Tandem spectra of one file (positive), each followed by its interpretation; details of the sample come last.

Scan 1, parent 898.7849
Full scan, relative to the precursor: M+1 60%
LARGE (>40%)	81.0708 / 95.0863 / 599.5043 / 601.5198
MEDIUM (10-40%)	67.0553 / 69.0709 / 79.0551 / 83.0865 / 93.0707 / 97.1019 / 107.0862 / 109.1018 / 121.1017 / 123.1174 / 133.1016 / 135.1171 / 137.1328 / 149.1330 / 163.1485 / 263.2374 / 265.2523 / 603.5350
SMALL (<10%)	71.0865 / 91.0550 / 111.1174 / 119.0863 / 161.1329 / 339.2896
Ion formula probably C55H105NNaO6+. This ion alone may not settle the call. Retention 213 s. Energy setting: 30.
Peak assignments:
  67.0553: C5H7+
  69.0709: C5H9+
  71.0865: C5H11+
  79.0551: C6H7+
  81.0708: C6H9+
  83.0865: C6H11+
  91.0550: C7H7+
  93.0707: C7H9+
  95.0863: C7H11+
  97.1019: C7H13+
  107.0862: C8H11+
  109.1018: C8H13+
  111.1174: C8H15+
  119.0863: C9H11+
  121.1017: C9H13+
  123.1174: C9H15+
  133.1016: C10H13+
  135.1171: C10H15+
  137.1328: C10H17+
  149.1330: C11H17+
  161.1329: C12H17+
  163.1485: C12H19+
  265.2523: C16H34NaO+
  339.2896: C19H40NaO3+
  599.5043: C37H68NaO4+
  601.5198: C37H70NaO4+
  603.5350: C37H72NaO4+

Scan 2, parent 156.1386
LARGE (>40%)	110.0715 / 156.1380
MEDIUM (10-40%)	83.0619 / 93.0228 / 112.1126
Ion formula probably C9H18NO+. The spectrum may be mixed. Retention 299 s. Energy setting: 30.

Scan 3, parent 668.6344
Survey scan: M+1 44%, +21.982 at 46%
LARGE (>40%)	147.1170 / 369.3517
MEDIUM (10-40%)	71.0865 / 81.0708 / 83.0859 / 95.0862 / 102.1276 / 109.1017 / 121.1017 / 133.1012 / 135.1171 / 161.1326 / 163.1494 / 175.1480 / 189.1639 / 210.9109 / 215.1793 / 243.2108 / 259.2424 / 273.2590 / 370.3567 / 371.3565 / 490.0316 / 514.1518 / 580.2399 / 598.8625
Composition C45H82NO2+; not identified further. Retention 221 s. Energy setting: 30.

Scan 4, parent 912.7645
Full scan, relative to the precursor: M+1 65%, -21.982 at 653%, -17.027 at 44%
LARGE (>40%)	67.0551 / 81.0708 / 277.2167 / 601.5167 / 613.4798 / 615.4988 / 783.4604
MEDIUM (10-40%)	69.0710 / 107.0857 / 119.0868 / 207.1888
Ion formula probably C57H102NO7+. Retention 202 s. Energy setting: 30.
Peak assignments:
  67.0551: C5H7+
  69.0710: C5H9+
  81.0708: C6H9+
  107.0857: C8H11+
  119.0868: C9H11+
  277.2167: C18H29O2+
Ranked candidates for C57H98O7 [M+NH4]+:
  CCCCCCCCC=CCCCCCCCCCCCC(=O)OCC1OC(OC2CCC3(C)C(=CCC4C3CCC3(C)C(C(C)C=CC(CC)C(C)C)CCC43)C2)C(O)C(O)C1O, p=0.12
  CCCCCCCC=CCC=CCCCCCCCCCCCC(=O)OCC1OC(OC2CCC3(C)C(=CCC4C3CCC3(C)C(C(C)CCCC(C)C)CCC43)C2)C(O)C(O)C1O, p=0.04
  not listed, p=0.84

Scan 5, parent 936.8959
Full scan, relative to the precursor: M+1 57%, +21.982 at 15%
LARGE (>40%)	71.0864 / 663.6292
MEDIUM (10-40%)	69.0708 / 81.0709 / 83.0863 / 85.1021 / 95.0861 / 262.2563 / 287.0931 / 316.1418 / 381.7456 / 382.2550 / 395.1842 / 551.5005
Composition C59H118NO6+; not identified further. Retention 225 s. Energy setting: 30.

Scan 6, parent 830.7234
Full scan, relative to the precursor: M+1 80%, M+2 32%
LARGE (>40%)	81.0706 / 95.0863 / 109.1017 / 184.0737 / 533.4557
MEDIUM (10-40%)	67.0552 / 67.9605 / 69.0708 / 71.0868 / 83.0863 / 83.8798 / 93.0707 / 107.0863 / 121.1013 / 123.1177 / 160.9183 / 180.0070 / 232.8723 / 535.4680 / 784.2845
No formula scored well. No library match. Retention 209 s. Energy setting: 30.

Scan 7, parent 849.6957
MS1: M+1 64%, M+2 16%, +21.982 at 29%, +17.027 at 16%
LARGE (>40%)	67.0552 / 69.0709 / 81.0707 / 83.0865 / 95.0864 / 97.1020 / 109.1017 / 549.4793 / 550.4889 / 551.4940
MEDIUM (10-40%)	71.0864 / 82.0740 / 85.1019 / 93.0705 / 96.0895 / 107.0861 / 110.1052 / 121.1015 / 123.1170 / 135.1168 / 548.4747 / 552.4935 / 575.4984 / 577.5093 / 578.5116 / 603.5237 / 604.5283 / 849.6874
No formula scored well. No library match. Retention 211 s. Energy setting: 30.

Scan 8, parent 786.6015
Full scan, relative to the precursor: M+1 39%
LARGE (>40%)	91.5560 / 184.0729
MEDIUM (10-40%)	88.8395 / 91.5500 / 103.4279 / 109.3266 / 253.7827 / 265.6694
Composition C44H85NO8P+; not identified further. A better scan would help confirm this. Some main peaks are unassigned, so the spectrum may be mixed. Retention 281 s. Energy setting: 30.

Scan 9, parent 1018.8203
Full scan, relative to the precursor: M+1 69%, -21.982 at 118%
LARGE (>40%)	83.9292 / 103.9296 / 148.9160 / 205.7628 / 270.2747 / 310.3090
Ion formula probably C63H113KNO6+. This ion alone may not settle the call. Some main peaks are unassigned, so the spectrum may be mixed. Retention 203 s. Energy setting: 30.

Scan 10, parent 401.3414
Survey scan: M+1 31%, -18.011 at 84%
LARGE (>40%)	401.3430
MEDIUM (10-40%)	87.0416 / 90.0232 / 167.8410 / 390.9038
Ion formula probably C27H45O2+. Some main peaks are unassigned, so the spectrum may be mixed. Retention 271 s. Energy setting: 30.

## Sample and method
Species: Homo sapiens
Instrument: Thermo Q Exactive Orbitrap
Study design: Untargeted lipidomics of whole blood from patients with maple syrup urine disease (MSUD), MSUD patients after liver transplantation, and healthy controls. The study asks how blood lipid profiles differ between these groups.
Sample metadata: extract: methanol; material: whole blood; method: reversed-phase C18, positive mode; clinical group: healthy control; chromatography: Reversed phase; Phenomenex Kinetex C18 (30 x 2.1mm,1.7um)
Data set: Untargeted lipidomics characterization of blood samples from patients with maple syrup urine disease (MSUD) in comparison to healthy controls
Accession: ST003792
